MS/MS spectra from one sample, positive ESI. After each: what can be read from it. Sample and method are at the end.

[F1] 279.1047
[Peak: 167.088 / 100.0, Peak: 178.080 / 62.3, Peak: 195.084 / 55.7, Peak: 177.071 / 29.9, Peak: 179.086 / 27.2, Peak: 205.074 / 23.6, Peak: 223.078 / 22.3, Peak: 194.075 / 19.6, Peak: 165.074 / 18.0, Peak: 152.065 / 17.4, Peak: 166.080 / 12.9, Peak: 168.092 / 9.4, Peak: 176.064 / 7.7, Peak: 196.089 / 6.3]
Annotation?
Best ion formula, uncertain: C18H15O3+. A better scan would help confirm this. (p = 0.83). Retention 7.0 min.
Chance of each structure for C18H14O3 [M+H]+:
2-ethoxy-3-phenylnaphthalene-1,4-dione, CCOC1=C(c2ccccc2)C(=O)c2ccccc2C1=O (0.21)
not listed (0.79)
Assigned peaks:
167.088: C13H11+
177.071: C14H9+
223.078: C15H11O2+ (loss of C3H4O)

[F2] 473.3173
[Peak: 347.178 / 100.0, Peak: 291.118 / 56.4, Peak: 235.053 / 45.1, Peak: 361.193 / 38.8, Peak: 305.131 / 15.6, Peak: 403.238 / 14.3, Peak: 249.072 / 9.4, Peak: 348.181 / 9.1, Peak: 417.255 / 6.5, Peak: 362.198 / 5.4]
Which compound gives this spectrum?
Likely formula C29H45O3P ([M+H]+, ion C29H46O3P+). A better scan would help confirm this. (p = 0.81). Retention 10.5 min.
Chance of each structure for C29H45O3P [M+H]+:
bis(2,4-ditert-butylphenyl) methyl phosphite, COP(Oc1ccc(C(C)(C)C)cc1C(C)(C)C)Oc1ccc(C(C)(C)C)cc1C(C)(C)C (0.24)
CC(C)(C)c1ccc(OP(C)(=O)Oc2ccc(C(C)(C)C)cc2C(C)(C)C)c(C(C)(C)C)c1 (0.07)
Cc1cc(C(C)(C)C)c(OP(O)Oc2ccc(C(C)(C)C)cc2C(C)(C)C)c(C(C)(C)C)c1 (0.03)
not listed (0.66)
Assigned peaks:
291.118: C16H20O3P+
305.131: C17H22O3P+
347.178: C20H28O3P+
361.193: C21H30O3P+
403.238: C24H36O3P+ (loss of C5H10)
417.255: C25H38O3P+ (loss of C4H8)

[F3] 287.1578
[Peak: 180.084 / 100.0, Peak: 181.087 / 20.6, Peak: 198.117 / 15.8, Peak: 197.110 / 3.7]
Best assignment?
Best ion formula, uncertain: C20H19N2+. A better scan would help confirm this. (p = 0.69). Retention 7.4 min.
Assigned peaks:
180.084: C13H10N+

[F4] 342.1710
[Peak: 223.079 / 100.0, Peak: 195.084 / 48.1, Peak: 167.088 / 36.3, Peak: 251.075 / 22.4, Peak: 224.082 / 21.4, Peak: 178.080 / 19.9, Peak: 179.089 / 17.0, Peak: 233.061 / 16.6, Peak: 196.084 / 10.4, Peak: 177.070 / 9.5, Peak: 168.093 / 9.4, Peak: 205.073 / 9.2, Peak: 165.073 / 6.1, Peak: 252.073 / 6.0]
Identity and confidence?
Best ion formula, uncertain: C20H24NO4+. (p = 0.83). Retention 7.0 min.
Assigned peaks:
167.088: C13H11+
177.070: C14H9+
179.089: C14H11+
195.084: C14H11O+
223.079: C15H11O2+

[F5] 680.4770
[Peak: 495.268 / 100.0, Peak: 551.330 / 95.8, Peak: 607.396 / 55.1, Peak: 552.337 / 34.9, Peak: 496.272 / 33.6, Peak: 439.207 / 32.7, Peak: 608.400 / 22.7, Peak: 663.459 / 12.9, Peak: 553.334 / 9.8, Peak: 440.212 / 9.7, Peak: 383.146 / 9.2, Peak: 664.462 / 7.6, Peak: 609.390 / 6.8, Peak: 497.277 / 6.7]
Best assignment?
[M+NH4]+ of C42H63O4P, probably Tris(2,4-di-tert-butylphenyl)phosphate, CC(C)(C)c1ccc(OP(=O)(Oc2ccc(C(C)(C)C)cc2C(C)(C)C)Oc2ccc(C(C)(C)C)cc2C(C)(C)C)c(C(C)(C)C)c1. (p = 0.80). Retention 12.4 min.
Chance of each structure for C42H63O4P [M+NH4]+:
Tris(2,4-di-tert-butylphenyl)phosphate, CC(C)(C)c1ccc(OP(=O)(Oc2ccc(C(C)(C)C)cc2C(C)(C)C)Oc2ccc(C(C)(C)C)cc2C(C)(C)C)c(C(C)(C)C)c1 (0.80)
not listed (0.20)
Assigned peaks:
383.146: C22H24O4P+
439.207: C26H32O4P+
495.268: C30H40O4P+
551.330: C34H48O4P+
607.396: C38H56O4P+ (loss of C4H11N)
663.459: C42H64O4P+ (loss of NH3)

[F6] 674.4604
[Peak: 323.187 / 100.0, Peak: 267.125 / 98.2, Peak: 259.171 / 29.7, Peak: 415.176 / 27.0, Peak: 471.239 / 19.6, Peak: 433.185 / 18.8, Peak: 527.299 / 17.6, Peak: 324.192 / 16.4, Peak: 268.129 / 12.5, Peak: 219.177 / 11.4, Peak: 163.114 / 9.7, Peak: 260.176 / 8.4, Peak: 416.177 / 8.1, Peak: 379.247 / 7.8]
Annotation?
[M+NH4]+ of C39H60O8, probably CC(C)(C)c1cc(CCC(=O)OCC(CO)(CO)COC(=O)CCc2cc(C(C)(C)C)c(O)c(C(C)(C)C)c2)cc(C(C)(C)C)c1O. (p = 0.74). Retention 9.0 min.
Chance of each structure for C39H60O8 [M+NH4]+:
CC(C)(C)c1cc(CCC(=O)OCC(CO)(CO)COC(=O)CCc2cc(C(C)(C)C)c(O)c(C(C)(C)C)c2)cc(C(C)(C)C)c1O (0.74)
not listed (0.26)
Assigned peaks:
163.114: C11H15O+
219.177: C15H23O+ (*Cc1cc(C(C)(C)C)c(O)c(C(C)(C)C)c1)
259.171: C17H23O2+
267.125: C14H19O5+
323.187: C18H27O5+
379.247: C22H35O5+
433.185: C23H29O8+

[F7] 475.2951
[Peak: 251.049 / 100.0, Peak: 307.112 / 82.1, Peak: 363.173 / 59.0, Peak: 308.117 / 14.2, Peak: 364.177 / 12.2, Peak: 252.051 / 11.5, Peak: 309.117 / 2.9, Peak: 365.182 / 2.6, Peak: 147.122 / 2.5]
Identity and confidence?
Likely formula C28H43O4P ([M+H]+, ion C28H44O4P+). Class: Organic phosphoric acids and derivatives. (p = 0.90). Retention 11.1 min.
Chance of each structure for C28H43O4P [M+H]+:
bis(2,4-ditert-butylphenyl) hydrogen phosphate, CC(C)(C)c1ccc(OP(=O)(O)Oc2ccc(C(C)(C)C)cc2C(C)(C)C)c(C(C)(C)C)c1 (0.30)
bis(2,6-ditert-butylphenyl) hydrogen phosphate, CC(C)(C)c1cccc(C(C)(C)C)c1OP(=O)(O)Oc1c(C(C)(C)C)cccc1C(C)(C)C (0.07)
CC(C)(C)CC(C)(C)c1ccc(OP(=O)(O)Oc2ccc(C(C)(C)CC(C)(C)C)cc2)cc1 (0.04)
bis(3,5-ditert-butylphenyl) hydrogen phosphate, CC(C)(C)c1cc(OP(=O)(O)Oc2cc(C(C)(C)C)cc(C(C)(C)C)c2)cc(C(C)(C)C)c1 (0.03)
not listed (0.56)
Assigned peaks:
307.112: C16H20O4P+
363.173: C20H28O4P+

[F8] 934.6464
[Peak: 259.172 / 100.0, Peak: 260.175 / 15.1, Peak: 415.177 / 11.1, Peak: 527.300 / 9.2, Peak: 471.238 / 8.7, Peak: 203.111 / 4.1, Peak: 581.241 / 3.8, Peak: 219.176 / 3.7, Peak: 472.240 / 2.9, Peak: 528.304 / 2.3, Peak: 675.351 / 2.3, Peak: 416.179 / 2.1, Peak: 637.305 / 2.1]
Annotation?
Best ion formula, uncertain: C56H88NO10+. This ion alone may not settle the call. (p = 0.63). Retention 10.9 min.
Assigned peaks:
259.172: C17H23O2+
415.177: C23H27O7+
527.300: C31H43O7+

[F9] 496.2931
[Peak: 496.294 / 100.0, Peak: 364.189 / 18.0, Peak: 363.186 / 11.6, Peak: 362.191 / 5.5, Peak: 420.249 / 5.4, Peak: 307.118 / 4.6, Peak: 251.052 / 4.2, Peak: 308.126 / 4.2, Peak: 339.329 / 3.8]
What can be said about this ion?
Best ion formula, uncertain: C28H44NNaO3P+. This ion alone may not settle the call. Retention 9.6 min.

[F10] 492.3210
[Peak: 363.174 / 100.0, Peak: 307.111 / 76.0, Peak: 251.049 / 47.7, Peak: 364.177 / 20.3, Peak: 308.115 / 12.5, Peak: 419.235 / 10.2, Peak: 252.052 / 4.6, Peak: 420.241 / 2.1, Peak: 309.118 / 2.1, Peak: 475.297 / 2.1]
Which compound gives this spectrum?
[M+NH4]+ of C28H43O4P; best candidate, uncertain: bis(2,4-ditert-butylphenyl) hydrogen phosphate, CC(C)(C)c1ccc(OP(=O)(O)Oc2ccc(C(C)(C)C)cc2C(C)(C)C)c(C(C)(C)C)c1. Class: Organic phosphoric acids and derivatives. (p = 0.64). Retention 9.2 min.
Chance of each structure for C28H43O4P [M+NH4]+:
bis(2,4-ditert-butylphenyl) hydrogen phosphate, CC(C)(C)c1ccc(OP(=O)(O)Oc2ccc(C(C)(C)C)cc2C(C)(C)C)c(C(C)(C)C)c1 (0.64)
bis(2,6-ditert-butylphenyl) hydrogen phosphate, CC(C)(C)c1cccc(C(C)(C)C)c1OP(=O)(O)Oc1c(C(C)(C)C)cccc1C(C)(C)C (0.04)
bis(3,5-ditert-butylphenyl) hydrogen phosphate, CC(C)(C)c1cc(OP(=O)(O)Oc2cc(C(C)(C)C)cc(C(C)(C)C)c2)cc(C(C)(C)C)c1 (0.03)
not listed (0.29)
Assigned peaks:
307.111: C16H20O4P+
363.174: C20H28O4P+
419.235: C24H36O4P+ (loss of C4H11N)

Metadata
Sample origin: Xanthomonas retroflexus and Paenibacillus amylolyticus
Instrument: microTOF LC
Treatment: co-culture interaction zone
Extract: pooled methanol, butanol and ethyl acetate
Time: 24 h
Medium: 50% tryptic soy agar
Data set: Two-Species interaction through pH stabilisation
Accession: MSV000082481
